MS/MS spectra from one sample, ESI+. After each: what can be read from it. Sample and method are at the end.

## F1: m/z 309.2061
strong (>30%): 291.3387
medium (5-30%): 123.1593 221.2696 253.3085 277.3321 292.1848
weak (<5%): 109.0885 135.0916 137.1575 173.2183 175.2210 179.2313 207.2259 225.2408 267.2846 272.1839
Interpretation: Ion formula probably C18H29O4+. This scan alone may not settle the call. Some main peaks are unassigned, so the spectrum may be mixed. Retention time: 10.0 min.

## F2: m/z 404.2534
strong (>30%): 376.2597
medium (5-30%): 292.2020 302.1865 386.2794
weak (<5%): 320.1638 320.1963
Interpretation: Ion formula probably C22H34N3O4+. Retention time: 9.9 min.
Assigned peaks: 376.2597 C21H34N3O3+ loss of CO; 302.1865 C17H24N3O2+; 292.2020 C16H26N3O2+

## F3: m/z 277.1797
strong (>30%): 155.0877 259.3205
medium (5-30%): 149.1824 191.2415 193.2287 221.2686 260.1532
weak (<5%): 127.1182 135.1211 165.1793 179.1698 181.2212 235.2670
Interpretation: Ion formula probably C17H25O3+. This scan alone may not settle the call. Some main peaks are unassigned, so the spectrum may be mixed. Retention time: 10.1 min.

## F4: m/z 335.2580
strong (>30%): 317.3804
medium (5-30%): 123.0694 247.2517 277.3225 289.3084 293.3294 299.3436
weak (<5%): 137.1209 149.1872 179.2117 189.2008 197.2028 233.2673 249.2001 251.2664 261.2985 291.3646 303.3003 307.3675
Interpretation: Ion formula C21H35O3+; adduct and structure open. This scan alone may not settle the call. Some main peaks are unassigned, so the spectrum may be mixed. Retention time: 9.9 min.

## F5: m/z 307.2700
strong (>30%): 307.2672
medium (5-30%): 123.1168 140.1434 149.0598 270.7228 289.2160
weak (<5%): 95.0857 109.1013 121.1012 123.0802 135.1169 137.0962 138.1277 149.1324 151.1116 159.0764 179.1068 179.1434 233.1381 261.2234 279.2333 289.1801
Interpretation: Low-mass fragments fit 95.0857 C7H11+. Formula: undetermined. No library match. Retention time: 10.0 min.

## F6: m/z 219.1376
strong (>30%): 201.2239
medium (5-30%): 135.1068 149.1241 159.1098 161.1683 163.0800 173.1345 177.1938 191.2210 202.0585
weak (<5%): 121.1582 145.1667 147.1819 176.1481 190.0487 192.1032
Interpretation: Ion formula C14H19O2+; adduct and structure open. This scan alone may not settle the call. Some main peaks are unassigned, so the spectrum may be mixed. Retention time: 9.6 min.

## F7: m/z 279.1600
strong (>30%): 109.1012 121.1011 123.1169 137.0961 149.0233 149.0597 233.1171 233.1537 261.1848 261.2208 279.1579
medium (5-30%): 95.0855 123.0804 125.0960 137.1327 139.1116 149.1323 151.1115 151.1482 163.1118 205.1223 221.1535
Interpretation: Low-mass fragments fit 163.1118 C11H15O+, 151.1482 C11H19+, 149.1323 C11H17+, 137.1327 C10H17+, 123.1169 C9H15+, 123.0804 C8H11O+, 121.1011 C9H13+, 109.1012 C8H13+, 95.0855 C7H11+. Formula: undetermined. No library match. Retention time: 9.8 min.

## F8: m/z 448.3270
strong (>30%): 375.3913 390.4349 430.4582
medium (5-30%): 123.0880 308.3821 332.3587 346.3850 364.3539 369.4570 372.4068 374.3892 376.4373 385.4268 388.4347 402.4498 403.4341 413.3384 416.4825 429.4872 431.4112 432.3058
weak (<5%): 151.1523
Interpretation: Ion formula probably C24H42N5O3+. This ion alone may not settle the call. Some main peaks are unassigned, so the spectrum may be mixed. Retention time: 9.2 min.

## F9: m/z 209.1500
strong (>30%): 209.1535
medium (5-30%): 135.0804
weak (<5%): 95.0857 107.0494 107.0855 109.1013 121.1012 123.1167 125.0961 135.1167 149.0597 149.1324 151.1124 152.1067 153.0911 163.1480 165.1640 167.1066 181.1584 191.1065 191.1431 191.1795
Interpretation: Formula: undetermined. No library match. Retention time: 9.4 min.

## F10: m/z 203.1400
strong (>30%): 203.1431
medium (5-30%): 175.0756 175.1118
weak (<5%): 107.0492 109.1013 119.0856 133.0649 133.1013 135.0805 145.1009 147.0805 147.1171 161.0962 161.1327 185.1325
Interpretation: Low-mass fragments fit 161.1327 C12H17+, 147.1171 C11H15+, 145.1009 C11H13+, 133.1013 C10H13+, 109.1013 C8H13+. Formula: undetermined. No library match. Retention time: 9.7 min.

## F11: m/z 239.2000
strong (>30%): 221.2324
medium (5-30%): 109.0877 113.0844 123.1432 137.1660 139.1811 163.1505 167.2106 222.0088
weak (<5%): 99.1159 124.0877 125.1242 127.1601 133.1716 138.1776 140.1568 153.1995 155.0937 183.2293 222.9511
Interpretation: Ion formula probably C15H27O2+. This scan alone may not settle the call. Some main peaks are unassigned, so the spectrum may be mixed. Retention time: 9.5 min.

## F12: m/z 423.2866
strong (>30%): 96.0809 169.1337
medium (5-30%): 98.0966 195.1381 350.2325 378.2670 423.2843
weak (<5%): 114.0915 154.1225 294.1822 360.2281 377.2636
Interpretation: Losses from the precursor: CH3NO to 378.2670. Low-mass fragments fit 169.1337 C9H17N2O+, 98.0966 C6H12N+, 96.0809 C6H10N+. Candidate ion formulas, none certain: C23H39N2O5+ 0.09. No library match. Retention time: 10.0 min.

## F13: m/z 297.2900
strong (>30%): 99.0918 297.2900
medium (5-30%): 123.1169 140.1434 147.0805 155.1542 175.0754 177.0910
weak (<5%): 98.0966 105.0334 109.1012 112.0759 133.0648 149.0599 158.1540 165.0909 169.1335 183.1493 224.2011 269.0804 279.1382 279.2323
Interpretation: Ion C18H37N2O+, likely [M+H]+ of C18H36N2O; structure open. Retention time: 10.1 min.
Possible structures for C18H36N2O [M+H]+ (probability): 0.16 N-(2,2,6,6-tetramethylpiperidin-4-yl)nonanamide, CCCCCCCCC(=O)NC1CC(C)(C)NC(C)(C)C1; 0.14 CC1(C)CC(OC2CC(C)(C)NC(C)(C)C2)CC(C)(C)N1; 0.10 CC1(C)CCCC(C)(C)N1N1C(C)(C)CC(O)CC1(C)C; 0.60 something else
Assigned peaks: 297.2900 C18H37N2O+ precursor; 224.2011 C14H26NO+ loss of C4H11N; 183.1493 C10H19N2O+; 169.1335 C9H17N2O+; 155.1542 C9H19N2+; 140.1434 C9H18N+; 123.1169 C9H15+; 99.0918 C5H11N2+; 98.0966 C6H12N+

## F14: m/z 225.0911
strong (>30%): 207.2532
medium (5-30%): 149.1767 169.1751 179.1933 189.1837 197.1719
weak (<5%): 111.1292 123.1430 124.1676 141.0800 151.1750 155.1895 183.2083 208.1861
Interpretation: Ion formula C15H13O2+; adduct and structure open. This scan alone may not settle the call. Some main peaks are unassigned, so the spectrum may be mixed. Retention time: 9.6 min.

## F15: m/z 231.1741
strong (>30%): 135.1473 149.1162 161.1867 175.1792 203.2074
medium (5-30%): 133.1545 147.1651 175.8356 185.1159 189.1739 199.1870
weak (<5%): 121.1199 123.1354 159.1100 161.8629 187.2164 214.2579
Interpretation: Ion formula C16H23O+; adduct and structure open. This scan alone may not settle the call. Some main peaks are unassigned, so the spectrum may be mixed. Retention time: 9.9 min.

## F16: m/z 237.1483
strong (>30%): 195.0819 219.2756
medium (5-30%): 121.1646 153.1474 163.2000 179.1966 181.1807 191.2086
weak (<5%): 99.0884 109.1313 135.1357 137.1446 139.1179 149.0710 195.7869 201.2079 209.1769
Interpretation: Ion formula probably C14H21O3+. This scan alone may not settle the call. Some main peaks are unassigned, so the spectrum may be mixed. Retention time: 9.3 min.

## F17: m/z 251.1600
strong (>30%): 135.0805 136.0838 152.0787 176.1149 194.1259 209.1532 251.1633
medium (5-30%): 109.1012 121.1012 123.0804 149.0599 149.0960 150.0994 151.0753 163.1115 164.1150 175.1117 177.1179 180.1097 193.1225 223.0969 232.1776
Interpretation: Low-mass fragments fit 109.1012 C8H13+. Formula: undetermined. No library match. Retention time: 9.8 min.

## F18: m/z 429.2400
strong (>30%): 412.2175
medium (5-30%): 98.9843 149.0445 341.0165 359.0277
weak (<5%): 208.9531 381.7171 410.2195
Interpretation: Likely siloxane background ion. This scan alone may not settle the call. Retention time: 9.4 min.

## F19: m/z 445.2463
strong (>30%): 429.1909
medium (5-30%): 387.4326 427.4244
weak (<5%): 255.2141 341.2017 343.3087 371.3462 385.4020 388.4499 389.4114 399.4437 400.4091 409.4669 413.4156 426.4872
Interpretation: Likely siloxane background ion. This scan alone may not settle the call. Retention time: 10.0 min.

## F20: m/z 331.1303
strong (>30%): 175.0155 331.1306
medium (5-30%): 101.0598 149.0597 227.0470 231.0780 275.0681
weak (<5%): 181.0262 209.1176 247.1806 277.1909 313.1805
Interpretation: Ion formula probably C15H24O6P+. Retention time: 10.1 min.
Possible structures for C15H23O6P [M+H]+ (probability): 0.15 CCCCOP(=O)(OCC1(CO)COC1)Oc1ccccc1 (in silico); 0.85 something else
Assigned peaks: 331.1306 C15H24O6P+ precursor; 275.0681 C11H16O6P+ loss of C4H8; 231.0780 C10H16O4P+; 227.0470 C10H12O4P+; 175.0155 C6H8O4P+; 149.0597 C9H9O2+; 101.0598 C5H9O2+

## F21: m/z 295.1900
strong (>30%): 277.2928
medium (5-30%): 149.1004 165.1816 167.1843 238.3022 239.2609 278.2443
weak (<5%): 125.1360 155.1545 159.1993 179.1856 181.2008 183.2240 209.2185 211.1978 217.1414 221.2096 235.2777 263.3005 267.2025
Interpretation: Ion formula probably C17H27O4+. This scan alone may not settle the call. Some main peaks are unassigned, so the spectrum may be mixed. Retention time: 9.7 min.

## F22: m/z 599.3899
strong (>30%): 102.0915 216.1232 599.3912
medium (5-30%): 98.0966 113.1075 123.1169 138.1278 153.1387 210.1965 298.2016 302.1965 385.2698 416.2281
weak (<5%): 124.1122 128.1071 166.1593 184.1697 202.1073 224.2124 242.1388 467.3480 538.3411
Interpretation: Low-mass fragments fit 153.1387 C9H17N2+, 138.1278 C9H16N+, 128.1071 C7H14NO+, 123.1169 C9H15+, 113.1075 C6H13N2+, 102.0915 C5H12NO+, 98.0966 C6H12N+. Candidate ion formulas, none certain: C31H55N2O9+ 0.35. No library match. Retention time: 9.2 min.

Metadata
Organism: Homo sapiens
Acquired on: LTQ Orbitrap Velos
Preparation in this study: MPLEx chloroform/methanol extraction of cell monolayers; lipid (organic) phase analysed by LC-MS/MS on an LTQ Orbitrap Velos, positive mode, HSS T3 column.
Time: 12 h
Material: primary human airway epithelial cells
Method: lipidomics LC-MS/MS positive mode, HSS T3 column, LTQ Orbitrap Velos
Treatment: icMERS-CoV infection
Study: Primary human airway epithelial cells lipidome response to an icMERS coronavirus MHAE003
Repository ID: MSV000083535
